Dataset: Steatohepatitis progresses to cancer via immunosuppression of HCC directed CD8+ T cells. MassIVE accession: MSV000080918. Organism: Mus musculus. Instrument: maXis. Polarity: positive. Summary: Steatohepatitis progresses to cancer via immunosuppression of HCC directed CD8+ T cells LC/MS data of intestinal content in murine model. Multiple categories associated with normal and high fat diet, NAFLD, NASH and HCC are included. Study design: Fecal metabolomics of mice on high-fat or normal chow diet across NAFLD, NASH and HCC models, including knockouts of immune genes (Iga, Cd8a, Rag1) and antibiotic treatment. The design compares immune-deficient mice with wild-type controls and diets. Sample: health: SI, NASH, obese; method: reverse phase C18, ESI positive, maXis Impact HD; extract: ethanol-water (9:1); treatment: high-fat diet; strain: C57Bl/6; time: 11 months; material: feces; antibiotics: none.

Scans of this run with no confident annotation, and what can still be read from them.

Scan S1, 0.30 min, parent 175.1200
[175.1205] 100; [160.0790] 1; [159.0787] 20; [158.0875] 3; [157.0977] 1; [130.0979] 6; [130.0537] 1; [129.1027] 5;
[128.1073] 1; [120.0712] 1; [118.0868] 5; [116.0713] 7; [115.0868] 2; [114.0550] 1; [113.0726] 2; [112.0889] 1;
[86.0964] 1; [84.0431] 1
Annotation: C6H15N4O2+; most likely C6H14N4O2 as [M+H]+. No structure assigned.

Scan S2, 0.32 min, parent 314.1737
[314.1722] 100 "precursor"; [312.1900] 4; [312.1685] 4; [296.1142] 3; [294.1029] 3; [218.1239] 6; [217.1196] 52 "C9H17N2O4+ (C5H7NO lost)"; [215.1393] 4 "C10H19N2O3+ (C4H5NO2 lost)";
[214.1257] 2; [213.1241] 7 "C10H17N2O3+"; [197.1310] 2; [195.1154] 4 "C10H15N2O2+"; [183.0856] 3; [182.0832] 42 "C9H12NO3+"; [169.1346] 4 "C9H17N2O+"; [165.0560] 14 "C9H9O3+";
[150.0625] 2; [147.0438] 2 "C9H7O2+"; [143.1193] 2; [136.0763] 15 "C8H10NO+"; [133.1035] 4; [132.1027] 43 "C6H14NO2+"; [130.0490] 3 "C5H8NO3+"; [126.0555] 5 "C6H8NO2+";
[123.0442] 2 "C7H7O2+"; [116.0715] 2; [98.0606] 2; [86.0963] 9 "C5H12N+"
Annotation: Best ion formula, uncertain: C14H24N3O5+. This spectrum alone may not be enough to confirm it.

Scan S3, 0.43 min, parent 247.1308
[247.1325] 77 "precursor"; [241.1174] 11; [231.0829] 11; [230.1199] 18; [229.1192] 96 "C10H17N2O4+ (H2O lost)"; [228.1369] 38; [200.1300] 20; [188.0948] 15;
[183.1167] 37; [171.1152] 20 "C8H15N2O2+ (C2H4O3 lost)"; [157.0918] 10; [150.0603] 15; [148.0604] 38 "C5H10NO4+ (C5H9NO lost)"; [146.0272] 14; [143.1182] 39 "C7H15N2O+"; [133.0582] 12;
[132.1064] 34; [130.0524] 11; [129.0690] 13; [118.0863] 57 "C5H12NO2+"; [117.0727] 10; [116.0716] 64 "C5H10NO2+"; [116.0365] 10; [102.0543] 12 "C4H8NO2+";
[86.0952] 100 "C5H12N+"; [84.0432] 20 "C4H6NO+"; [83.0600] 10 "C4H7N2+"; [83.0496] 10 "C5H7O+"
Annotation: Best ion formula, uncertain: C10H19N2O5+.
Ranked candidates for C10H18N2O5 [M+H]+: beta-Asp-Ile, CCC(C)C(NC(=O)CC(N)C(=O)O)C(=O)O: 14% | Asp-Ile, CCC(C)C(NC(=O)C(N)CC(=O)O)C(=O)O: 6% | none of these: 80%

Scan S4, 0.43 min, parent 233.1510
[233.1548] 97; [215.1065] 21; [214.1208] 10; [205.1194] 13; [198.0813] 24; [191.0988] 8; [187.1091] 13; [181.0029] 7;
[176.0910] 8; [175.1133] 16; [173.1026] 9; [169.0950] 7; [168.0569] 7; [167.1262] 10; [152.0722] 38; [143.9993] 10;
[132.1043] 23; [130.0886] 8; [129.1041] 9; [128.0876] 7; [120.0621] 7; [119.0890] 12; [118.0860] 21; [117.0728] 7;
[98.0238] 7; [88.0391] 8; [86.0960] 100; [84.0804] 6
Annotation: Neutral losses: C2H4 to 205.1194, C2H6O to 187.1091. Candidate ion formulas, none certain: C10H21N2O4+ (53% of fragment height). Top candidate: [M+H]+ of C10H20N2O4. Assuming C10H21N2O4+: fragment formulas: 205.1194 C8H17N2O4+, 187.1091 C8H15N2O3+, 176.0910 C7H14NO4+, 152.0722 C8H10NO2+, 130.0886 C6H12NO2+, 129.1041 C6H13N2O+, 118.0860 C5H12NO2+, 98.0238 C4H4NO2+, 88.0391 C3H6NO2+, 86.0960 C5H12N+, 84.0804 C5H10N+.

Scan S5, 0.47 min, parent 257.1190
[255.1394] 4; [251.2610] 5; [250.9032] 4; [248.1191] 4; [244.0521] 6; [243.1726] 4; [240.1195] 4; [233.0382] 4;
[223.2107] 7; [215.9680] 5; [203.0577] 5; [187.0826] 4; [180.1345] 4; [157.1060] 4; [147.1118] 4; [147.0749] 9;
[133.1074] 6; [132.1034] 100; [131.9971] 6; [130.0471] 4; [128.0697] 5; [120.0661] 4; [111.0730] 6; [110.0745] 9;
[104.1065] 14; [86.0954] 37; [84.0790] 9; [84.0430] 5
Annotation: By mass alone: 104.1065 C5H14NO+.

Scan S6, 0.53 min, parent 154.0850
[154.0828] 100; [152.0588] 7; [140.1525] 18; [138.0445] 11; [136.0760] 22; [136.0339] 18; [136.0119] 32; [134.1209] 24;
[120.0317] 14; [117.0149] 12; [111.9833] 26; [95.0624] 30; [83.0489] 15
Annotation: Best ion formula, uncertain: C6H13NNaO2+. This scan alone may not settle the call.

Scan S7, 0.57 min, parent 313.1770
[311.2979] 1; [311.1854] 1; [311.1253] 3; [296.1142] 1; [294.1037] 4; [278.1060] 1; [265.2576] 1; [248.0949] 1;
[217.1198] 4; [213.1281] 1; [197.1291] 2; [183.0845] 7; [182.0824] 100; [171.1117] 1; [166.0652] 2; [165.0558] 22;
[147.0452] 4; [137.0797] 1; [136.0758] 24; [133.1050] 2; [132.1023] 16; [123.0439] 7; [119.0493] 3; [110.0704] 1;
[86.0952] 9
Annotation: By mass alone: 86.0952 C5H12N+. Candidate ion formulas, none certain: C15H25N2O5+ (76% of fragment height).

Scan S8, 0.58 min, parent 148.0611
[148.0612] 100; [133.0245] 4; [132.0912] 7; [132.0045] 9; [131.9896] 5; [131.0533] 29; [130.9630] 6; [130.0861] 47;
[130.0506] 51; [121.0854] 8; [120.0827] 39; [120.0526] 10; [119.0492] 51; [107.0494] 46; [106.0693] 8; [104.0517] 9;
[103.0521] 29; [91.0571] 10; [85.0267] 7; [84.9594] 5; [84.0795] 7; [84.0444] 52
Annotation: Likely glutamic acid, NC(CCC(=O)O)C(=O)O (C5H9NO4, [M+H]+).

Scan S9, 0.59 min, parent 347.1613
[347.1662] 6; [345.0775] 4; [330.1784] 5; [329.1905] 4; [289.1288] 4; [266.1176] 5 "C17H16NO2+ (CH7NO3 lost)"; [219.1344] 18; [217.1523] 8;
[216.1458] 5; [215.1398] 14 "C10H19N2O3+"; [203.1049] 5; [201.1204] 5; [184.0717] 4; [183.0863] 7; [182.0808] 90 "C9H12NO3+"; [175.1156] 4;
[167.0930] 17; [166.0873] 100 "C9H12NO2+"; [166.0630] 12; [165.0544] 29 "C9H9O3+"; [147.1161] 4 "C11H15+"; [147.0762] 9 "C5H11N2O3+"; [147.0459] 5 "C9H7O2+"; [136.0765] 55 "C8H10NO+";
[132.1028] 7 "C6H14NO2+"; [123.0427] 14 "C7H7O2+"; [120.0818] 44 "C8H10N+"; [119.0511] 11 "C8H7O+"
Annotation: C18H23N2O5+; most likely C18H22N2O5 as [M+H]+. No structure assigned. This scan alone may not settle the call.

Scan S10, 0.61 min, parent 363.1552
[361.2426] 7; [361.1721] 17; [344.1483] 6; [326.1292] 7; [248.0883] 5; [233.1545] 9 "C15H21O2+"; [232.1307] 13; [231.0816] 18 "C17H11O+";
[227.1120] 8; [216.1049] 5 "C13H14NO2+"; [215.1361] 11; [201.1219] 5 "C9H17N2O3+"; [193.0834] 9 "C6H13N2O5+"; [187.1104] 7; [183.0869] 13; [182.0833] 100 "C9H12NO3+";
[175.1117] 9 "C12H15O+"; [171.1155] 9 "C13H15+"; [171.0823] 5 "C12H11O+"; [166.0927] 6; [165.0561] 23 "C9H9O3+"; [148.0605] 7 "C5H10NO4+"; [147.1186] 6 "C11H15+"; [136.0781] 42;
[123.0430] 13 "C7H7O2+"; [119.0490] 8 "C8H7O+"; [118.0866] 10 "C5H12NO2+"; [86.0982] 19 "C5H12N+"
Annotation: Best ion formula, uncertain: C18H23N2O6+.

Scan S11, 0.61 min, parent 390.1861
[388.2476] 10; [388.1898] 12; [372.1716] 8; [371.2356] 11; [303.1788] 8 "C15H27O6+ (CHN3O2 lost)"; [260.0854] 8; [259.0927] 16 "C10H15N2O6+"; [240.1325] 9;
[215.1368] 14; [207.0841] 13; [182.0814] 100 "C9H12NO3+"; [181.0594] 9; [181.0332] 9; [174.0927] 10 "C11H12NO+"; [166.0868] 29 "C9H12NO2+"; [165.0562] 19 "C9H9O3+";
[157.1002] 12 "C12H13+"; [147.1136] 20 "C6H15N2O2+"; [147.0715] 9; [137.0829] 8 "C5H13O4+"; [136.0754] 39 "C8H10NO+"; [132.1046] 52; [129.1042] 12 "C6H13N2O+"; [123.0467] 14;
[121.0845] 10; [120.0814] 17 "C8H10N+"; [101.0718] 8 "C4H9N2O+"; [86.0959] 31 "C5H12N+"
Annotation: C16H28N3O8+; most likely C16H27N3O8 as [M+H]+. No structure assigned. This scan alone may not settle the call.
Ranked candidates for C16H27N3O8 [M+H]+: Glu-Glu-Ile, CCC(C)C(NC(=O)C(CCC(=O)O)NC(=O)C(N)CCC(=O)O)C(=O)O: 27% | Glu-Glu-Leu, CC(C)CC(NC(=O)C(CCC(=O)O)NC(=O)C(N)CCC(=O)O)C(=O)O: 9% | Glu-Ile-Glu, CCC(C)C(NC(=O)C(N)CCC(=O)O)C(=O)NC(CCC(=O)O)C(=O)O: 3% | none of these: 61%

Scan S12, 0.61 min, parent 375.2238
[375.2266] 66 "precursor"; [373.1296] 7; [362.1666] 7; [360.1389] 6; [353.9615] 7; [260.1992] 15 "C12H26N3O3+"; [245.0749] 8 "C9H13N2O6+"; [243.1297] 17 "C6H19N4O6+";
[243.1071] 10 "C9H15N4O4+"; [242.1645] 7 "C15H20N3+"; [201.1247] 31 "C9H17N2O3+"; [200.1387] 7 "C9H18N3O2+"; [182.0827] 7 "C9H12NO3+"; [167.0943] 14 "C7H11N4O+"; [166.0873] 91 "C9H12NO2+"; [156.1052] 7;
[147.1148] 31 "C6H15N2O2+"; [147.0819] 11 "C10H11O+"; [132.0999] 41; [130.0491] 9; [129.1016] 8 "C6H13N2O+"; [127.0494] 26 "C5H7N2O2+"; [121.0824] 10; [120.0822] 100 "C8H10N+";
[110.0979] 6 "C7H12N+"; [101.0705] 9 "C4H9N2O+"; [86.0968] 15 "C5H12N+"; [84.0821] 11 "C5H10N+"
Annotation: Best ion formula, uncertain: C16H31N4O6+. This scan alone may not settle the call.
Ranked candidates for C16H30N4O6 [M+H]+: aspartylisoleucyllysine, CCC(C)C(NC(=O)C(N)CC(=O)O)C(=O)NC(CCCCN)C(=O)O: 11% | aspartylleucyllysine, CC(C)CC(NC(=O)C(N)CC(=O)O)C(=O)NC(CCCCN)C(=O)O: 4% | none of these: 85%

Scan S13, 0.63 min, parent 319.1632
[317.2211] 30; [317.1855] 38; [302.1062] 19; [299.1778] 22; [296.9964] 16; [247.1464] 21 "C14H19N2O2+ (CH5NaO2 lost)"; [229.1221] 27; [227.1046] 17;
[224.0818] 19; [217.1181] 34; [215.1382] 20; [201.1236] 51; [201.0913] 44; [200.0919] 16; [190.0768] 19; [189.1253] 29;
[188.0657] 64; [173.1304] 31; [171.1138] 29; [159.0925] 16 "C10H11N2+"; [148.0563] 16; [147.0786] 44; [143.1202] 25 "C7H15N2O+"; [133.0561] 16;
[132.1037] 22 "C6H14NO2+"; [132.0790] 14 "C7H11NNa+"; [87.0579] 22; [86.0943] 100
Annotation: Best ion formula, uncertain: C15H24N2NaO4+. This ion alone may not settle the call.

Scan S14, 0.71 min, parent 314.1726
[314.1723] 100 "precursor"; [312.1517] 9; [296.1130] 26; [295.1265] 5; [285.2802] 8; [278.0938] 6; [250.1071] 7 "C13H16NO4+ (CH8N2O lost)"; [245.1224] 4;
[241.1298] 4; [218.1252] 6; [217.1205] 70 "C9H17N2O4+ (C5H7NO lost)"; [216.1449] 4; [215.1425] 15; [214.1210] 5; [214.0888] 5 "C13H12NO2+"; [213.1242] 8 "C10H17N2O3+";
[204.0943] 4; [199.1080] 4 "C9H15N2O3+"; [197.1267] 7; [195.1115] 7; [190.9768] 4; [189.1288] 4 "C13H17O+"; [182.0833] 10 "C9H12NO3+"; [160.0789] 6;
[132.0994] 6; [126.0552] 6 "C6H8NO2+"; [123.0448] 6 "C7H7O2+"; [86.0951] 6 "C5H12N+"
Annotation: Tentatively Pro-Pro-Thr, CC(O)C(NC(=O)C1CCCN1C(=O)C1CCCN1)C(=O)O or a related isomer (C14H23N3O5, [M+H]+). This scan alone may not settle the call.
Ranked candidates for C14H23N3O5 [M+H]+: Pro-Pro-Thr, CC(O)C(NC(=O)C1CCCN1C(=O)C1CCCN1)C(=O)O: 60% | none of these: 40%

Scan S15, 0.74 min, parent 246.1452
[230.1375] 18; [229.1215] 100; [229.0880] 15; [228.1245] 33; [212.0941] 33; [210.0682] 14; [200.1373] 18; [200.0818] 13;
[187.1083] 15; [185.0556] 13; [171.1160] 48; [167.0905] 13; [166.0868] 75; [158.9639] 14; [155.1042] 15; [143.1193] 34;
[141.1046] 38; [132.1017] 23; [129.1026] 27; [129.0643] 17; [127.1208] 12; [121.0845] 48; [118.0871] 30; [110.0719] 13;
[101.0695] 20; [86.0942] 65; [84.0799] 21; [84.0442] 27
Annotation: By mass alone: 141.1046 C7H13N2O+, 121.0845 C5H13O3+, 118.0871 C5H12NO2+, 101.0695 C4H9N2O+, 84.0799 C5H10N+.
